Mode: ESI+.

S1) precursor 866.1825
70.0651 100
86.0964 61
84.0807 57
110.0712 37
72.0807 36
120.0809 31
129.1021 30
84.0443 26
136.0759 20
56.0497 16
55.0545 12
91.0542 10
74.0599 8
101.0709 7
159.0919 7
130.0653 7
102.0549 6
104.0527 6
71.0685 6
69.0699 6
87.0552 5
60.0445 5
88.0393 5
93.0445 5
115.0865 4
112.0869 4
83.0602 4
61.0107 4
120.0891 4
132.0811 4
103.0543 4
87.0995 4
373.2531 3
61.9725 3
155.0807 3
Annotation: Fragments with one fitting formula: 159.0919 C10H11N2+, 136.0759 C8H10NO+, 130.0653 C9H8N+, 129.1021 C6H13N2O+, 120.0809 C8H10N+, 110.0712 C5H8N3+, 102.0549 C4H8NO2+, 101.0709 C4H9N2O+, 91.0542 C7H7+, 87.0552 C3H7N2O+, 86.0964 C5H12N+, 84.0807 C5H10N+, 84.0443 C4H6NO+, 74.0599 C3H8NO+, 72.0807 C4H10N+, 70.0651 C4H8N+, 69.0699 C5H9+, 60.0445 C2H6NO+, 56.0497 C3H6N+, 55.0545 C4H7+. No confident formula. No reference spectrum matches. Retention time: 5.0 min.

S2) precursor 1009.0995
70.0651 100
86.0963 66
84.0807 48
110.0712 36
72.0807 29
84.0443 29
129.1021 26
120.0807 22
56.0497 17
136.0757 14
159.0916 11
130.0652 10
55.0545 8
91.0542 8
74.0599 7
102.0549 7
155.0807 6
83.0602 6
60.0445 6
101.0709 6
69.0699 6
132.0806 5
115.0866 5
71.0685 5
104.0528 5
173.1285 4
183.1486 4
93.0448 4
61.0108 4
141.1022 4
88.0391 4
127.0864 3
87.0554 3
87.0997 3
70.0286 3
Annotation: Fragments with one fitting formula: 159.0916 C10H11N2+, 136.0757 C8H10NO+, 132.0806 C9H10N+, 130.0652 C9H8N+, 129.1021 C6H13N2O+, 120.0807 C8H10N+, 115.0866 C5H11N2O+, 110.0712 C5H8N3+, 102.0549 C4H8NO2+, 101.0709 C4H9N2O+, 91.0542 C7H7+, 86.0963 C5H12N+, 84.0807 C5H10N+, 84.0443 C4H6NO+, 83.0602 C4H7N2+, 74.0599 C3H8NO+, 72.0807 C4H10N+, 70.0651 C4H8N+, 69.0699 C5H9+, 60.0445 C2H6NO+, 56.0497 C3H6N+, 55.0545 C4H7+. No confident formula. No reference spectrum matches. Retention time: 5.0 min.

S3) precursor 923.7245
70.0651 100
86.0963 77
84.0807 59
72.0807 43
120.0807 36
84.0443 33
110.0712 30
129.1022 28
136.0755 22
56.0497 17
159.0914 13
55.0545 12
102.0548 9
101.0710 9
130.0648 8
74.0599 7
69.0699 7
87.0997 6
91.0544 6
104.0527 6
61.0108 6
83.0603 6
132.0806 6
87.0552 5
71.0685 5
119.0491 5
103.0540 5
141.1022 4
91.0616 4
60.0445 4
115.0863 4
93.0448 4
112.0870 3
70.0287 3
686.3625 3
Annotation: Fragments with one fitting formula: 159.0914 C10H11N2+, 136.0755 C8H10NO+, 132.0806 C9H10N+, 130.0648 C9H8N+, 129.1022 C6H13N2O+, 120.0807 C8H10N+, 110.0712 C5H8N3+, 103.0540 C8H7+, 102.0548 C4H8NO2+, 101.0710 C4H9N2O+, 91.0544 C7H7+, 87.0552 C3H7N2O+, 86.0963 C5H12N+, 84.0807 C5H10N+, 84.0443 C4H6NO+, 83.0603 C4H7N2+, 74.0599 C3H8NO+, 72.0807 C4H10N+, 70.0651 C4H8N+, 69.0699 C5H9+, 56.0497 C3H6N+, 55.0545 C4H7+. No confident formula. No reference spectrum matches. Retention time: 5.1 min.

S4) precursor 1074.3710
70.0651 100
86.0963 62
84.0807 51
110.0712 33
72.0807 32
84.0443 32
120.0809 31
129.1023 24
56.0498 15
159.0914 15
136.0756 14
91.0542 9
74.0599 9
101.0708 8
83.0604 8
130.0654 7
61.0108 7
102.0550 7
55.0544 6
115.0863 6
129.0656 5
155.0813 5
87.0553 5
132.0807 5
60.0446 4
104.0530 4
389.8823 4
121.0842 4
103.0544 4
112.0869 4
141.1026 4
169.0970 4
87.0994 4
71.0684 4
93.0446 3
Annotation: Fragments with one fitting formula: 159.0914 C10H11N2+, 155.0813 C7H11N2O2+, 136.0756 C8H10NO+, 130.0654 C9H8N+, 129.1023 C6H13N2O+, 129.0656 C5H9N2O2+, 120.0809 C8H10N+, 115.0863 C5H11N2O+, 110.0712 C5H8N3+, 102.0550 C4H8NO2+, 101.0708 C4H9N2O+, 91.0542 C7H7+, 86.0963 C5H12N+, 84.0807 C5H10N+, 84.0443 C4H6NO+, 83.0604 C4H7N2+, 74.0599 C3H8NO+, 72.0807 C4H10N+, 70.0651 C4H8N+, 56.0498 C3H6N+, 55.0544 C4H7+. No confident formula. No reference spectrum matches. Retention time: 5.1 min.

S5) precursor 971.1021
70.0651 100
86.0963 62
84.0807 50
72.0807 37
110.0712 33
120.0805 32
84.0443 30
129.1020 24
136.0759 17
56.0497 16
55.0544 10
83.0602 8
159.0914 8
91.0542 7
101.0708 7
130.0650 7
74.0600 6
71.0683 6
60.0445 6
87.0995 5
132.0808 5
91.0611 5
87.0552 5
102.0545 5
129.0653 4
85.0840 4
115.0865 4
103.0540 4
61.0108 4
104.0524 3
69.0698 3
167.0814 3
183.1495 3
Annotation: Fragments with one fitting formula: 159.0914 C10H11N2+, 136.0759 C8H10NO+, 130.0650 C9H8N+, 129.1020 C6H13N2O+, 120.0805 C8H10N+, 110.0712 C5H8N3+, 101.0708 C4H9N2O+, 91.0542 C7H7+, 86.0963 C5H12N+, 84.0807 C5H10N+, 84.0443 C4H6NO+, 83.0602 C4H7N2+, 74.0600 C3H8NO+, 72.0807 C4H10N+, 70.0651 C4H8N+, 60.0445 C2H6NO+, 56.0497 C3H6N+, 55.0544 C4H7+. No confident formula. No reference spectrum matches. Retention time: 5.1 min.

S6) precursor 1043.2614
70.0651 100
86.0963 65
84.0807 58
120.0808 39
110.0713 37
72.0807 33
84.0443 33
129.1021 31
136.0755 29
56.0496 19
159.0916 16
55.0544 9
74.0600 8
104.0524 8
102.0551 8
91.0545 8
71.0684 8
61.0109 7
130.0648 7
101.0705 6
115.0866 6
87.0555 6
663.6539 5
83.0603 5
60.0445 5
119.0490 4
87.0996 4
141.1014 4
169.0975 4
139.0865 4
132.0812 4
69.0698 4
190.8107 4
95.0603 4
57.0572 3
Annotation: Fragments with one fitting formula: 159.0916 C10H11N2+, 136.0755 C8H10NO+, 130.0648 C9H8N+, 129.1021 C6H13N2O+, 120.0808 C8H10N+, 115.0866 C5H11N2O+, 110.0713 C5H8N3+, 102.0551 C4H8NO2+, 101.0705 C4H9N2O+, 91.0545 C7H7+, 87.0555 C3H7N2O+, 86.0963 C5H12N+, 84.0807 C5H10N+, 84.0443 C4H6NO+, 74.0600 C3H8NO+, 72.0807 C4H10N+, 70.0651 C4H8N+, 56.0496 C3H6N+, 55.0544 C4H7+. No confident formula. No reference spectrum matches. Retention time: 5.1 min.

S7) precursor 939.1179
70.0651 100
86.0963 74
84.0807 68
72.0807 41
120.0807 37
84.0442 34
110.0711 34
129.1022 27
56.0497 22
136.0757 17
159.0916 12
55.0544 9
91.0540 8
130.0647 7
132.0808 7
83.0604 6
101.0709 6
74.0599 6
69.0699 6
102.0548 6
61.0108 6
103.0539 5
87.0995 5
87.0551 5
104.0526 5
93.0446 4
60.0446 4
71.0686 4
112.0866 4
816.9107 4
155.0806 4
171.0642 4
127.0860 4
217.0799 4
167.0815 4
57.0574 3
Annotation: Fragments with one fitting formula: 159.0916 C10H11N2+, 136.0757 C8H10NO+, 132.0808 C9H10N+, 130.0647 C9H8N+, 129.1022 C6H13N2O+, 120.0807 C8H10N+, 110.0711 C5H8N3+, 103.0539 C8H7+, 102.0548 C4H8NO2+, 101.0709 C4H9N2O+, 91.0540 C7H7+, 86.0963 C5H12N+, 84.0807 C5H10N+, 84.0442 C4H6NO+, 83.0604 C4H7N2+, 74.0599 C3H8NO+, 72.0807 C4H10N+, 70.0651 C4H8N+, 69.0699 C5H9+, 56.0497 C3H6N+, 55.0544 C4H7+. No confident formula. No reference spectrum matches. Retention time: 5.1 min.

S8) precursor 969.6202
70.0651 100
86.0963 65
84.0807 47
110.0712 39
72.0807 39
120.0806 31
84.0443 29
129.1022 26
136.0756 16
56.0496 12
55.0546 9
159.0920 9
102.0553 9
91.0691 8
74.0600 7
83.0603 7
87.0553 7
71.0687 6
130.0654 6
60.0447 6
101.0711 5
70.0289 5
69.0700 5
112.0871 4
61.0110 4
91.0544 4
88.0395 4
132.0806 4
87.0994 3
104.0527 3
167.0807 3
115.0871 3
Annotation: Fragments with one fitting formula: 159.0920 C10H11N2+, 136.0756 C8H10NO+, 130.0654 C9H8N+, 129.1022 C6H13N2O+, 120.0806 C8H10N+, 110.0712 C5H8N3+, 102.0553 C4H8NO2+, 101.0711 C4H9N2O+, 87.0553 C3H7N2O+, 86.0963 C5H12N+, 84.0807 C5H10N+, 84.0443 C4H6NO+, 83.0603 C4H7N2+, 74.0600 C3H8NO+, 72.0807 C4H10N+, 70.0651 C4H8N+, 60.0447 C2H6NO+, 56.0496 C3H6N+, 55.0546 C4H7+. No confident formula. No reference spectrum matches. Retention time: 5.1 min.

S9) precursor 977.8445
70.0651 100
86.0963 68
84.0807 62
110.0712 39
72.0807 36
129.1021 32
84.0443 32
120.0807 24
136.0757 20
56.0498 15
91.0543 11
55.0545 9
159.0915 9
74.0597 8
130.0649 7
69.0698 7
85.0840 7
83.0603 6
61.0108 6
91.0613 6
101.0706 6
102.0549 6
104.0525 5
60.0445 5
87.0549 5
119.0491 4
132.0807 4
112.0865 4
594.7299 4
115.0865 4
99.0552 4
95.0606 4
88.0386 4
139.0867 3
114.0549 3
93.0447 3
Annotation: Fragments with one fitting formula: 159.0915 C10H11N2+, 136.0757 C8H10NO+, 130.0649 C9H8N+, 129.1021 C6H13N2O+, 120.0807 C8H10N+, 110.0712 C5H8N3+, 102.0549 C4H8NO2+, 101.0706 C4H9N2O+, 91.0543 C7H7+, 86.0963 C5H12N+, 84.0807 C5H10N+, 84.0443 C4H6NO+, 83.0603 C4H7N2+, 74.0597 C3H8NO+, 72.0807 C4H10N+, 70.0651 C4H8N+, 69.0698 C5H9+, 60.0445 C2H6NO+, 56.0498 C3H6N+, 55.0545 C4H7+. No confident formula. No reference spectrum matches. Retention time: 5.1 min.

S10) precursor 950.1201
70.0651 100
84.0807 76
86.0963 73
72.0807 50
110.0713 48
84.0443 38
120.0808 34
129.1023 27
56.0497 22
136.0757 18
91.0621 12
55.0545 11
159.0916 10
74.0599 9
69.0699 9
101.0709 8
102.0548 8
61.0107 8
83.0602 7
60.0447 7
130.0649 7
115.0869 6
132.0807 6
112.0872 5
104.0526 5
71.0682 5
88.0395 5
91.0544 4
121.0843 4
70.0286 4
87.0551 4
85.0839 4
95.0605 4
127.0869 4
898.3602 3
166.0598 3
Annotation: Fragments with one fitting formula: 159.0916 C10H11N2+, 136.0757 C8H10NO+, 132.0807 C9H10N+, 130.0649 C9H8N+, 129.1023 C6H13N2O+, 120.0808 C8H10N+, 115.0869 C5H11N2O+, 110.0713 C5H8N3+, 102.0548 C4H8NO2+, 101.0709 C4H9N2O+, 86.0963 C5H12N+, 84.0807 C5H10N+, 84.0443 C4H6NO+, 83.0602 C4H7N2+, 74.0599 C3H8NO+, 72.0807 C4H10N+, 70.0651 C4H8N+, 69.0699 C5H9+, 60.0447 C2H6NO+, 56.0497 C3H6N+, 55.0545 C4H7+. No confident formula. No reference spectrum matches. Retention time: 5.1 min.

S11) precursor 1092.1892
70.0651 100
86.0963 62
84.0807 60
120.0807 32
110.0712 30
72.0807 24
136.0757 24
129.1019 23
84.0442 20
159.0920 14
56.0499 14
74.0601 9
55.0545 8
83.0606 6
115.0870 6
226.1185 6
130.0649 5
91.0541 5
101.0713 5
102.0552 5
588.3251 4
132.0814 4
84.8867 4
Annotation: Fragments with one fitting formula: 159.0920 C10H11N2+, 136.0757 C8H10NO+, 130.0649 C9H8N+, 129.1019 C6H13N2O+, 120.0807 C8H10N+, 115.0870 C5H11N2O+, 110.0712 C5H8N3+, 101.0713 C4H9N2O+, 91.0541 C7H7+, 86.0963 C5H12N+, 84.0807 C5H10N+, 84.0442 C4H6NO+, 83.0606 C4H7N2+, 74.0601 C3H8NO+, 72.0807 C4H10N+, 70.0651 C4H8N+, 56.0499 C3H6N+, 55.0545 C4H7+. No confident formula. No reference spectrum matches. Retention time: 5.1 min.

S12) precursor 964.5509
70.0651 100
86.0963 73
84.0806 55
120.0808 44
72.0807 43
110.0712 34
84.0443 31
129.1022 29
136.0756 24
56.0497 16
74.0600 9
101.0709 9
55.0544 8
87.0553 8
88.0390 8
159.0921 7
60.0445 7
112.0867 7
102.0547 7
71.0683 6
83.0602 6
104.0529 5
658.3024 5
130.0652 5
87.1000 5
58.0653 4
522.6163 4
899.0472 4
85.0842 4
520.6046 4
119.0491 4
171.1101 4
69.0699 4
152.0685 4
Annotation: Fragments with one fitting formula: 159.0921 C10H11N2+, 136.0756 C8H10NO+, 129.1022 C6H13N2O+, 120.0808 C8H10N+, 112.0867 C5H10N3+, 110.0712 C5H8N3+, 102.0547 C4H8NO2+, 101.0709 C4H9N2O+, 88.0390 C3H6NO2+, 87.0553 C3H7N2O+, 86.0963 C5H12N+, 84.0806 C5H10N+, 84.0443 C4H6NO+, 83.0602 C4H7N2+, 74.0600 C3H8NO+, 72.0807 C4H10N+, 70.0651 C4H8N+, 60.0445 C2H6NO+, 56.0497 C3H6N+, 55.0544 C4H7+. No confident formula. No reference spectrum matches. Retention time: 5.1 min.

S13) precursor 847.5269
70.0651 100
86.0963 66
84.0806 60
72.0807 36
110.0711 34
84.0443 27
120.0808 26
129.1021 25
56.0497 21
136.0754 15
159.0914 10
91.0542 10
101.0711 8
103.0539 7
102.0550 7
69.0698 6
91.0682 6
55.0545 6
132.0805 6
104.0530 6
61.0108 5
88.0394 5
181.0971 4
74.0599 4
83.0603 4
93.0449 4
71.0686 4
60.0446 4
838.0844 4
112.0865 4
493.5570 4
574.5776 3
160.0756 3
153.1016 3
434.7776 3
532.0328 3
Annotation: Fragments with one fitting formula: 159.0914 C10H11N2+, 136.0754 C8H10NO+, 132.0805 C9H10N+, 129.1021 C6H13N2O+, 120.0808 C8H10N+, 110.0711 C5H8N3+, 103.0539 C8H7+, 102.0550 C4H8NO2+, 101.0711 C4H9N2O+, 91.0542 C7H7+, 88.0394 C3H6NO2+, 86.0963 C5H12N+, 84.0806 C5H10N+, 84.0443 C4H6NO+, 72.0807 C4H10N+, 70.0651 C4H8N+, 69.0698 C5H9+, 56.0497 C3H6N+, 55.0545 C4H7+. No confident formula. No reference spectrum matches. Retention time: 5.1 min.

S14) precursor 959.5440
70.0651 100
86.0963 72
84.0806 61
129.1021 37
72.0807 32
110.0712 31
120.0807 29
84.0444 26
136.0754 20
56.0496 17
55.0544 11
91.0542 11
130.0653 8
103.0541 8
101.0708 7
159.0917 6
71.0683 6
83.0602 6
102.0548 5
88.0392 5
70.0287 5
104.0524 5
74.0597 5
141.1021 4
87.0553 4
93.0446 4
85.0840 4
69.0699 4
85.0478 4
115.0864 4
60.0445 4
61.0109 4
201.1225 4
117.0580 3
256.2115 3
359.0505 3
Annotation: Fragments with one fitting formula: 159.0917 C10H11N2+, 136.0754 C8H10NO+, 130.0653 C9H8N+, 129.1021 C6H13N2O+, 120.0807 C8H10N+, 110.0712 C5H8N3+, 103.0541 C8H7+, 102.0548 C4H8NO2+, 101.0708 C4H9N2O+, 91.0542 C7H7+, 88.0392 C3H6NO2+, 86.0963 C5H12N+, 84.0806 C5H10N+, 84.0444 C4H6NO+, 83.0602 C4H7N2+, 72.0807 C4H10N+, 70.0651 C4H8N+, 70.0287 C3H4NO+, 56.0496 C3H6N+, 55.0544 C4H7+. No confident formula. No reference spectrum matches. Retention time: 5.1 min.

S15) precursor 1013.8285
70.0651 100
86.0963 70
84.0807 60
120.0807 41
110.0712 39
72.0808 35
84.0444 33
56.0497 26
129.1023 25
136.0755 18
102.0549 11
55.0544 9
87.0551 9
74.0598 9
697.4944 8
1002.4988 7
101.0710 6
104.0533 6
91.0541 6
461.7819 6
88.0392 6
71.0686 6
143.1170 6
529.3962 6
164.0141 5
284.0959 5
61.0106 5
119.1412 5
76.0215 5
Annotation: Fragments with one fitting formula: 136.0755 C8H10NO+, 129.1023 C6H13N2O+, 120.0807 C8H10N+, 110.0712 C5H8N3+, 102.0549 C4H8NO2+, 101.0710 C4H9N2O+, 91.0541 C7H7+, 88.0392 C3H6NO2+, 87.0551 C3H7N2O+, 86.0963 C5H12N+, 84.0807 C5H10N+, 84.0444 C4H6NO+, 74.0598 C3H8NO+, 72.0808 C4H10N+, 70.0651 C4H8N+, 56.0497 C3H6N+, 55.0544 C4H7+. No confident formula. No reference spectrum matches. Retention time: 5.2 min.

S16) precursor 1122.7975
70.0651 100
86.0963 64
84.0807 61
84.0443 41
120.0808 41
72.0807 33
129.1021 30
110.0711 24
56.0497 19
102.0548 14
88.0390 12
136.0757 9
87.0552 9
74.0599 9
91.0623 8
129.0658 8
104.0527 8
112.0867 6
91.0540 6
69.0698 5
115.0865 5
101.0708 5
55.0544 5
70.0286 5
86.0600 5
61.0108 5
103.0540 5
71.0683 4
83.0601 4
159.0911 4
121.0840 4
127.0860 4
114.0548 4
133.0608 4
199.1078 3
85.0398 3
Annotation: Fragments with one fitting formula: 136.0757 C8H10NO+, 129.1021 C6H13N2O+, 129.0658 C5H9N2O2+, 120.0808 C8H10N+, 115.0865 C5H11N2O+, 112.0867 C5H10N3+, 110.0711 C5H8N3+, 102.0548 C4H8NO2+, 101.0708 C4H9N2O+, 91.0540 C7H7+, 88.0390 C3H6NO2+, 87.0552 C3H7N2O+, 86.0963 C5H12N+, 84.0807 C5H10N+, 84.0443 C4H6NO+, 74.0599 C3H8NO+, 72.0807 C4H10N+, 70.0651 C4H8N+, 70.0286 C3H4NO+, 69.0698 C5H9+, 56.0497 C3H6N+, 55.0544 C4H7+. No confident formula. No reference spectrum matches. Retention time: 5.2 min.

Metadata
Organism or sample type: Mus musculus
Instrument: Q Exactive
Sample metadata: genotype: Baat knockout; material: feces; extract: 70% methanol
Title: BAAT knockout mouse metabolome
Repository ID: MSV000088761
